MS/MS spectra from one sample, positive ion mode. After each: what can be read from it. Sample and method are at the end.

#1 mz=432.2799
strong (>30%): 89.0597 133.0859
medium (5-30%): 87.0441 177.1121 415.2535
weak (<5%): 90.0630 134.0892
[M+NH4]+ of C18H38O10, probably Nonaethylene glycol, OCCOCCOCCOCCOCCOCCOCCOCCOCCO. Elutes at 128 s.
Structure candidates for C18H38O10 [M+NH4]+, most likely first: Nonaethylene glycol, OCCOCCOCCOCCOCCOCCOCCOCCOCCO: 0.88; none of these: 0.12
Peak formulas, by exact mass: 87.0441 C4H7O2+; 89.0597 C4H9O2+; 133.0859 C6H13O3+; 177.1121 C8H17O4+; 415.2535 C18H39O10+

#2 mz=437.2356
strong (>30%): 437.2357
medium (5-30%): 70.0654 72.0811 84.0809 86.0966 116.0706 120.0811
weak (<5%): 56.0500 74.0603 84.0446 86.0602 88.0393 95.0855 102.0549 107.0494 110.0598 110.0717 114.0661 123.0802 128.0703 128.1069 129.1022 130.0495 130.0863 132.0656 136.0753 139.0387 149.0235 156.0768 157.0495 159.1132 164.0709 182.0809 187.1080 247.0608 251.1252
Small ions: 159.1132 C7H15N2O2+, 156.0768 C6H10N3O2+, 132.0656 C5H10NO3+, 130.0863 C6H12NO2+, 130.0495 C5H8NO3+, 129.1022 C6H13N2O+, 120.0811 C8H10N+, 116.0706 C5H10NO2+, 114.0661 C4H8N3O+, 107.0494 C7H7O+, 102.0549 C4H8NO2+, 95.0855 C7H11+, 88.0393 C3H6NO2+, 86.0966 C5H12N+, 86.0602 C4H8NO+, 84.0809 C5H10N+, 84.0446 C4H6NO+, 74.0603 C3H8NO+, 72.0811 C4H10N+, 70.0654 C4H8N+, 56.0500 C3H6N+. Possible markers: 120.0811 (phenylalanine immonium), 84.0809 (lysine or pipecolate immonium), 70.0654 (proline immonium). Tentative formulas, best first: C16H33N6O8+, score 0.14. Elutes at 129 s.

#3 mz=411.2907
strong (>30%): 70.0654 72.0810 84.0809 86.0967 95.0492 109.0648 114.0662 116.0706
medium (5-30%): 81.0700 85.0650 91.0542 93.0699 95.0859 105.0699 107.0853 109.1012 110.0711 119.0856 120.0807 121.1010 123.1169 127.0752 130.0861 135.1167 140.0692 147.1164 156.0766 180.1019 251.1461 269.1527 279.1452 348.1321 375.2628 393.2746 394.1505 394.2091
Small ions: 156.0766 C6H10N3O2+, 147.1164 C11H15+, 135.1167 C10H15+, 123.1169 C9H15+, 121.1010 C9H13+, 120.0807 C8H10N+, 119.0856 C9H11+, 116.0706 C5H10NO2+, 114.0662 C4H8N3O+, 109.1012 C8H13+, 109.0648 C7H9O+, 107.0853 C8H11+, 105.0699 C8H9+, 95.0859 C7H11+, 95.0492 C6H7O+, 93.0699 C7H9+, 91.0542 C7H7+, 86.0967 C5H12N+, 85.0650 C5H9O+, 84.0809 C5H10N+, 81.0700 C6H9+, 72.0810 C4H10N+, 70.0654 C4H8N+. Possible markers: 120.0807 (phenylalanine immonium), 86.0967 (leucine or isoleucine immonium), 84.0809 (lysine or pipecolate immonium). Elutes at 132 s.

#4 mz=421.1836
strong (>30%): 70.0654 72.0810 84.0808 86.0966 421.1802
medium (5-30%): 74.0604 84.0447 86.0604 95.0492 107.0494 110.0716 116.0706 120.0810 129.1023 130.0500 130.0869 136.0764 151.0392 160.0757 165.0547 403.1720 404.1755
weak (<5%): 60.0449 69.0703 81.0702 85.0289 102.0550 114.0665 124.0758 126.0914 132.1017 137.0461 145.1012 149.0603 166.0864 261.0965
Losses from the precursor: H2O to 403.1720. Small ions: 145.1012 C11H13+, 136.0764 C8H10NO+, 130.0869 C6H12NO2+, 130.0500 C5H8NO3+, 129.1023 C6H13N2O+, 126.0914 C7H12NO+, 124.0758 C7H10NO+, 120.0810 C8H10N+, 116.0706 C5H10NO2+, 107.0494 C7H7O+, 102.0550 C4H8NO2+, 95.0492 C6H7O+, 86.0966 C5H12N+, 86.0604 C4H8NO+, 85.0289 C4H5O2+, 84.0808 C5H10N+, 84.0447 C4H6NO+, 81.0702 C6H9+, 74.0604 C3H8NO+, 72.0810 C4H10N+, 70.0654 C4H8N+, 69.0703 C5H9+, 60.0449 C2H6NO+. Possible markers: 136.0764 (tyrosine immonium), 120.0810 (phenylalanine immonium), 86.0966 (leucine or isoleucine immonium). Tentative formulas, best first: C18H25N6O6+, score 0.32. Elutes at 130 s.

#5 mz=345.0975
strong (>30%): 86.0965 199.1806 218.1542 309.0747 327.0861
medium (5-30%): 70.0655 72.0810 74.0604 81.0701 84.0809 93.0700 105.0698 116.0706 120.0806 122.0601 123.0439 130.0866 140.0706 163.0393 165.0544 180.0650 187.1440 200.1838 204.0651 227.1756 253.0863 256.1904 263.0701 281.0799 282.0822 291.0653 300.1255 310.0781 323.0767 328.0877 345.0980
Losses from the precursor: H2O to 327.0861. Small ions: 140.0706 C7H10NO2+, 130.0866 C6H12NO2+, 122.0601 C7H8NO+, 120.0806 C8H10N+, 116.0706 C5H10NO2+, 105.0698 C8H9+, 93.0700 C7H9+, 86.0965 C5H12N+, 84.0809 C5H10N+, 81.0701 C6H9+, 74.0604 C3H8NO+, 72.0810 C4H10N+, 70.0655 C4H8N+. Possible markers: 86.0965 (leucine or isoleucine immonium), 84.0809 (lysine or pipecolate immonium), 70.0655 (proline immonium). Elutes at 132 s.

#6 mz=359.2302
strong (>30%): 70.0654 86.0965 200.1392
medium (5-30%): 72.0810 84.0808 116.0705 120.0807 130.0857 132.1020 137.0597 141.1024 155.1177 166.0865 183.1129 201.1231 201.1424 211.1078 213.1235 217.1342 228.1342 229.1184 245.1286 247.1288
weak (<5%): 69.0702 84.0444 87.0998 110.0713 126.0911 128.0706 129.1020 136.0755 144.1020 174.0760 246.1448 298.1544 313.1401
Tentatively Asn-Leu-Ile, CCC(C)C(NC(=O)C(CC(C)C)NC(=O)C(N)CC(N)=O)C(=O)O or a related isomer (C16H30N4O5, [M+H]+). Elutes at 131 s.
Peak formulas, by exact mass: 69.0702 C5H9+; 70.0654 C4H8N+; 72.0810 C4H10N+; 84.0444 C4H6NO+; 84.0808 C5H10N+; 86.0965 C5H12N+; 110.0713 C5H8N3+; 116.0705 C5H10NO2+; 120.0807 C8H10N+; 128.0706 C6H10NO2+; 129.1020 C6H13N2O+; 130.0857 C6H12NO2+; 132.1020 C6H14NO2+; 136.0755 C8H10NO+; 137.0597 C8H9O2+; 141.1024 C7H13N2O+; 144.1020 C7H14NO2+; 155.1177 C8H15N2O+; 166.0865 C9H12NO2+; 174.0760 C7H12NO4+; 183.1129 C9H15N2O2+; 200.1392 C9H18N3O2+; 201.1231 C9H17N2O3+; 211.1078 C10H15N2O3+; 213.1235 C10H17N2O3+; 217.1342 C13H17N2O+; 228.1342 C10H18N3O3+; 229.1184 C10H17N2O4+; 245.1286 C14H17N2O2+; 246.1448 C10H20N3O4+; 247.1288 C10H19N2O5+

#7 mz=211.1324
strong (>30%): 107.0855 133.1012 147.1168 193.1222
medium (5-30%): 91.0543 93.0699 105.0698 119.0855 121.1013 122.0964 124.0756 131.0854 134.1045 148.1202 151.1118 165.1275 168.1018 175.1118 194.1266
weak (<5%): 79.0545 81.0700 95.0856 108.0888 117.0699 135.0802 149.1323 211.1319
Tentatively the lipid FA 12:3;O (C12H18O3, [M+H]+). Elutes at 129 s.
Peak formulas, by exact mass: 79.0545 C6H7+; 91.0543 C7H7+; 93.0699 C7H9+; 105.0698 C8H9+; 107.0855 C8H11+; 117.0699 C9H9+; 119.0855 C9H11+; 121.1013 C9H13+; 131.0854 C10H11+; 133.1012 C10H13+; 147.1168 C11H15+; 151.1118 C10H15O+; 165.1275 C11H17O+; 175.1118 C12H15O+; 193.1222 C12H17O2+; 211.1319 precursor

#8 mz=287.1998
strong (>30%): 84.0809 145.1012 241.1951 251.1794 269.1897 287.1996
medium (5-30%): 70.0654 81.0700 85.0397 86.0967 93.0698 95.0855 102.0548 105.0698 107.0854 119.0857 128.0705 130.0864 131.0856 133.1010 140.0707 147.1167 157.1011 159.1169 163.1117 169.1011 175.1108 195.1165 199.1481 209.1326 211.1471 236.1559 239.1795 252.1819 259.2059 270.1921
Losses from the precursor: H2O to 269.1897, CO to 259.2059, 2 H2O to 251.1794, CH2O2 to 241.1951. Small ions: 169.1011 C13H13+, 163.1117 C11H15O+, 159.1169 C12H15+, 157.1011 C12H13+, 147.1167 C11H15+, 145.1012 C11H13+, 133.1010 C10H13+, 131.0856 C10H11+, 119.0857 C9H11+, 107.0854 C8H11+, 105.0698 C8H9+, 95.0855 C7H11+, 93.0698 C7H9+, 86.0967 C5H12N+, 85.0397 C3H5N2O+, 84.0809 C5H10N+, 81.0700 C6H9+, 70.0654 C4H8N+. Possible markers: 84.0809 (lysine or pipecolate immonium). Elutes at 127 s.

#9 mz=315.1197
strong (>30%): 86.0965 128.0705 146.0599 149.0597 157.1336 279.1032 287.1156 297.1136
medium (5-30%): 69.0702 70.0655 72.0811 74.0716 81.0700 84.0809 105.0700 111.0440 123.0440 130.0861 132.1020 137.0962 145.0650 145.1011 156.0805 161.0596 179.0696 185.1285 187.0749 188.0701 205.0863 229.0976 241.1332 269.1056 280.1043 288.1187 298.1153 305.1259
Probably not a sample metabolite as such: calcium adduct ion, CaC12H23N2O5+. Elutes at 131 s.

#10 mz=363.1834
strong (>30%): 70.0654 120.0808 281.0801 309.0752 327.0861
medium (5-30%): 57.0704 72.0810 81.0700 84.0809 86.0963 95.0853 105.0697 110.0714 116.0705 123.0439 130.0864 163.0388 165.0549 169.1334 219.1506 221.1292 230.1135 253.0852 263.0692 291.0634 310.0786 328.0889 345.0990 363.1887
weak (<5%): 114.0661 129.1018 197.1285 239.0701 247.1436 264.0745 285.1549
Small ions: 130.0864 C6H12NO2+, 120.0808 C8H10N+, 116.0705 C5H10NO2+, 110.0714 C5H8N3+, 105.0697 C8H9+, 95.0853 C7H11+, 86.0963 C5H12N+, 84.0809 C5H10N+, 81.0700 C6H9+, 72.0810 C4H10N+, 70.0654 C4H8N+, 57.0704 C4H9+. Possible markers: 120.0808 (phenylalanine immonium), 84.0809 (lysine or pipecolate immonium), 70.0654 (proline immonium). Elutes at 131 s.

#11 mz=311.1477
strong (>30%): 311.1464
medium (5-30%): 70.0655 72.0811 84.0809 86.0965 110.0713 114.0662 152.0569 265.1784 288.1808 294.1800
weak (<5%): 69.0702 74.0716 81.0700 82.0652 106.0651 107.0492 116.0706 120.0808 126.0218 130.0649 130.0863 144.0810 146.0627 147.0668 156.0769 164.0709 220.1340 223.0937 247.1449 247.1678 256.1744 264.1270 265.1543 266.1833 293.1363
Losses from the precursor: H2O to 293.1363. Small ions: 144.0810 C10H10N+, 130.0863 C6H12NO2+, 130.0649 C9H8N+, 120.0808 C8H10N+, 116.0706 C5H10NO2+, 114.0662 C4H8N3O+, 110.0713 C5H8N3+, 107.0492 C7H7O+, 106.0651 C7H8N+, 86.0965 C5H12N+, 84.0809 C5H10N+, 82.0652 C5H8N+, 81.0700 C6H9+, 74.0716 C2H8N3+, 72.0811 C4H10N+, 70.0655 C4H8N+, 69.0702 C5H9+. Possible markers: 130.0649 (indole methylene), 120.0808 (phenylalanine immonium), 110.0713 (histidine immonium). Elutes at 130 s.

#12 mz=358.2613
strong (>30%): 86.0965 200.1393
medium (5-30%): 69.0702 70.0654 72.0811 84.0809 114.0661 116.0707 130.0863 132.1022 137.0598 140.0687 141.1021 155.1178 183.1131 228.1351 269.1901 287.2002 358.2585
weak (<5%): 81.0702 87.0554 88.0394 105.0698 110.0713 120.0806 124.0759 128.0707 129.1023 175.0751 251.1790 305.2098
Small ions: 155.1178 C8H15N2O+, 141.1021 C7H13N2O+, 132.1022 C6H14NO2+, 130.0863 C6H12NO2+, 116.0707 C5H10NO2+, 114.0661 C4H8N3O+, 86.0965 C5H12N+, 84.0809 C5H10N+, 72.0811 C4H10N+, 70.0654 C4H8N+, 69.0702 C5H9+. Possible markers: 86.0965 (leucine or isoleucine immonium), 84.0809 (lysine or pipecolate immonium), 70.0654 (proline immonium). Elutes at 128 s.

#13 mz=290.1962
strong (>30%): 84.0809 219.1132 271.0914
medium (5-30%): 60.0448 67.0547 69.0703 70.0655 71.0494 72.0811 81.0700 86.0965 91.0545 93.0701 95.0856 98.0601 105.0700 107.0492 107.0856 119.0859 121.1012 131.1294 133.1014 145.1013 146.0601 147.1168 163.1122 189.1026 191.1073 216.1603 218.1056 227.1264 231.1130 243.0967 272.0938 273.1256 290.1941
Best ion formula, uncertain: C14H28NO5+. This ion alone may not settle the call. Elutes at 132 s.
Peak formulas, by exact mass: 60.0448 C2H6NO+; 67.0547 C5H7+; 69.0703 C5H9+; 70.0655 C4H8N+; 71.0494 C4H7O+; 72.0811 C4H10N+; 81.0700 C6H9+; 84.0809 C5H10N+; 86.0965 C5H12N+; 91.0545 C7H7+; 93.0701 C7H9+; 95.0856 C7H11+; 98.0601 C5H8NO+; 105.0700 C8H9+; 107.0492 C7H7O+; 107.0856 C8H11+; 119.0859 C9H11+; 121.1012 C9H13+; 133.1014 C10H13+; 145.1013 C11H13+; 146.0601 C9H8NO+; 147.1168 C11H15+; 163.1122 C11H15O+; 191.1073 C12H15O2+; 216.1603 C11H22NO3+; 290.1941 precursor

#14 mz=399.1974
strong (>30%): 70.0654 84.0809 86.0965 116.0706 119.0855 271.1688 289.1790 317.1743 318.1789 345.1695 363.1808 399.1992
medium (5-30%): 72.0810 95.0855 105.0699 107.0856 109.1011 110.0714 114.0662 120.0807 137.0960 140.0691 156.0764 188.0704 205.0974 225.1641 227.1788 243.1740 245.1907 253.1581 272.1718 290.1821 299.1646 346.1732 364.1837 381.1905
Small ions: 156.0764 C6H10N3O2+, 137.0960 C9H13O+, 120.0807 C8H10N+, 119.0855 C9H11+, 116.0706 C5H10NO2+, 114.0662 C4H8N3O+, 110.0714 C5H8N3+, 109.1011 C8H13+, 107.0856 C8H11+, 105.0699 C8H9+, 95.0855 C7H11+, 86.0965 C5H12N+, 84.0809 C5H10N+, 72.0810 C4H10N+, 70.0654 C4H8N+. Possible markers: 110.0714 (histidine immonium), 86.0965 (leucine or isoleucine immonium), 84.0809 (lysine or pipecolate immonium). Elutes at 128 s.

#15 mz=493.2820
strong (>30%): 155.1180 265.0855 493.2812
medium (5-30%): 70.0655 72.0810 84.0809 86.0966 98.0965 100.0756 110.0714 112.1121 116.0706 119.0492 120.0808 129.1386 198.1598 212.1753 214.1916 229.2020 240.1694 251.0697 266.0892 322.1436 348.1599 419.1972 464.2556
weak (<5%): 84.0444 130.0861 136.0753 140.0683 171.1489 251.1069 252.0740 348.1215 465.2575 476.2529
Tentatively O=C1C2c3cc(ccc3OC2c2ccc(O)cc2)C2CC(O)=NCCCN1CCCCNCCCN2 or a related isomer (C28H36N4O4, [M+H]+). Elutes at 127 s.
Structure candidates for C28H36N4O4 [M+H]+, most likely first: O=C1C2c3cc(ccc3OC2c2ccc(O)cc2)C2CC(O)=NCCCN1CCCCNCCCN2: 0.37; O=C1CC2NCCCNCCCCN(CCCN1)C(=O)C=Cc1ccc(O)c(c1)Oc1ccc2cc1: 0.06; O=C1CC2NCCCCNCCCN(CCCN1)C(=O)C1c3cc2ccc3OC1c1ccc(O)cc1: 0.04; O=C1CC2NCCCNCCCCN(CCCN1)C(=O)C1c3c(cccc32)OC1c1ccc(O)cc1: 0.04; none of these: 0.49
Peak formulas, by exact mass: 70.0655 C4H8N+; 72.0810 C4H10N+; 84.0444 C4H6NO+; 84.0809 C5H10N+; 86.0966 C5H12N+; 98.0965 C6H12N+; 100.0756 C5H10NO+; 110.0714 C5H8N3+; 112.1121 C7H14N+; 116.0706 C5H10NO2+; 119.0492 C8H7O+; 120.0808 C8H10N+; 129.1386 C7H17N2+; 130.0861 C6H12NO2+; 136.0753 C8H10NO+; 155.1180 C8H15N2O+; 171.1489 C9H19N2O+; 198.1598 C10H20N3O+; 212.1753 C11H22N3O+; 214.1916 C11H24N3O+; 229.2020 C11H25N4O+; 251.0697 C16H11O3+; 251.1069 C17H15O2+; 265.0855 C17H13O3+; 322.1436 C20H20NO3+; 348.1599 C22H22NO3+; 419.1972 C25H27N2O4+; 464.2556 C27H34N3O4+; 476.2529 C28H34N3O4+; 493.2812 precursor

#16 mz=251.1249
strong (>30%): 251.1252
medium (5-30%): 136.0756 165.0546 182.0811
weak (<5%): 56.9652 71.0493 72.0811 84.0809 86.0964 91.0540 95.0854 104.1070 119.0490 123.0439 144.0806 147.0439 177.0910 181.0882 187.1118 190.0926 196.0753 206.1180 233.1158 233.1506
Small ions: 144.0806 C10H10N+, 104.1070 C5H14NO+, 95.0854 C7H11+, 86.0964 C5H12N+, 84.0809 C5H10N+, 71.0493 C4H7O+. Possible markers: 104.1070 (choline). Elutes at 129 s.

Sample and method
Species: Mus musculus
Instrument: Q Exactive
Preparation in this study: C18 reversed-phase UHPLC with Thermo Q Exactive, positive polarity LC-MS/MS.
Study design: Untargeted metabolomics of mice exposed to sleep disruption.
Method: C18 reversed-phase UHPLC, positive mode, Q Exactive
Treatment: sleep disruption (group not specified)
Strain: C57BL/6N
Dataset: ONR MouseStudy
